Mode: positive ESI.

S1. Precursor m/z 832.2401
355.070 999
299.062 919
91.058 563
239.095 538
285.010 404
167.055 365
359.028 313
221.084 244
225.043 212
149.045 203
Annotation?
Reads as siloxane background ion. Retention time: 767 s.

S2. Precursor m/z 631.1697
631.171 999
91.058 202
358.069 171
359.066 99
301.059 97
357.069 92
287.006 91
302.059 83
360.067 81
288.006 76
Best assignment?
No confident formula. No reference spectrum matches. Retention time: 782 s.

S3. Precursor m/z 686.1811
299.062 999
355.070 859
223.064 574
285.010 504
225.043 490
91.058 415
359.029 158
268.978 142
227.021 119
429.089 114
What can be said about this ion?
Reads as siloxane background ion. Retention time: 783 s.

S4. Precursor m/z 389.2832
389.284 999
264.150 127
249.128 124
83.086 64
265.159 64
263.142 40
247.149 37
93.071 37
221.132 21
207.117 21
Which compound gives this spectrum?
Ion C28H37O+, likely [M+H]+ of C28H36O; structure open. Retention time: 742 s.
Fragment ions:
  83.086 C6H11+
  93.071 C7H9+
  207.117 C16H15+
  247.149 C19H19+
  249.128 C18H17O+
  265.159 C19H21O+
  389.284 precursor
Possible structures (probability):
  0.14 CC(C)C(C)C=CC(C)C1CC=C2C3=C(C=CC21C)C1(C)CCC(=O)C=C1C=C3 as [M+H]+ (in silico)
  0.03 Colletosterol A, CC(C)C(C)C=CC(C)C1CC(=O)C2=C3C=CC4=CC(O)CCC4(C)C3(O)CCC21C as [M+H-2H2O]+
  0.83 other

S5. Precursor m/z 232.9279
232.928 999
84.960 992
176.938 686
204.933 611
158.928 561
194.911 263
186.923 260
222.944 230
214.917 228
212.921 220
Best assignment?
Reads as inorganic or metal-containing ion. Retention time: 788 s.

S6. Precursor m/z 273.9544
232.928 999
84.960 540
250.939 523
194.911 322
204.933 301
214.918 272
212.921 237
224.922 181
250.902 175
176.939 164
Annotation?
Reads as inorganic or metal-containing ion. Retention time: 793 s.

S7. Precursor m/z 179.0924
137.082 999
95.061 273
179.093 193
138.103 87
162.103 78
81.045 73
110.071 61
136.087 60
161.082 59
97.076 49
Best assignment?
Ion C8H11N4O+, likely [M+H]+ of C8H10N4O; structure open. Retention time: 733 s.
Fragment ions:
  81.045 C4H5N2+ (C4H6N2O lost)
  95.061 C5H7N2+ (C3H4N2O lost)
  97.076 C5H9N2+ (C3H2N2O lost)
  110.071 C5H8N3+ (C3H3NO lost)
  136.087 C7H10N3+ (HNCO lost)
  137.082 C6H9N4+ (C2H2O lost)
  161.082 C8H9N4+ (H2O lost)
  179.093 precursor

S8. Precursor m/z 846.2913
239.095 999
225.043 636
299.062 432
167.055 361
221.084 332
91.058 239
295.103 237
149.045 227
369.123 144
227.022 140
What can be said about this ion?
Reads as siloxane background ion. Retention time: 765 s.

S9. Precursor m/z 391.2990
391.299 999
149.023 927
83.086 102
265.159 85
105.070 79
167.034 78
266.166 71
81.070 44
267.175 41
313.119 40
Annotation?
Small ions: 105.070 C8H9+, 83.086 C6H11+. No confident formula. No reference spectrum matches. Retention time: 762 s.

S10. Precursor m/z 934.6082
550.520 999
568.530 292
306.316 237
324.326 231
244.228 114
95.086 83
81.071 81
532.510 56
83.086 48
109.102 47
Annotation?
Small ions: 95.086 C7H11+, 81.071 C6H9+. No confident formula. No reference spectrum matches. Retention time: 732 s.

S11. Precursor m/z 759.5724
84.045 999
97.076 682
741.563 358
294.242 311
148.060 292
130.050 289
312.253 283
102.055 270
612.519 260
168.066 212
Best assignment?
Neutral losses: H2O to 741.563. Small ions: 168.066 C8H10NO3+, 130.050 C5H8NO3+, 102.055 C4H8NO2+, 97.076 C5H9N2+, 84.045 C4H6NO+. Commonly read as 84.045 (glutamate or glutamine fragment), though other structures fit. No confident formula. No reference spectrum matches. Retention time: 738 s.

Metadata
Source given for the study: environmental samples
MS platform: Q Exactive
Study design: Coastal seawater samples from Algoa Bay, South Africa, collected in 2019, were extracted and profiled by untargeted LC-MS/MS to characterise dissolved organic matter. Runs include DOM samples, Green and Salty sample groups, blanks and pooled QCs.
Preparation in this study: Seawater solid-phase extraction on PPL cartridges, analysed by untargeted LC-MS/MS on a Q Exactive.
Extract: PPL solid-phase extraction
Material: coastal sea water DOM
Study: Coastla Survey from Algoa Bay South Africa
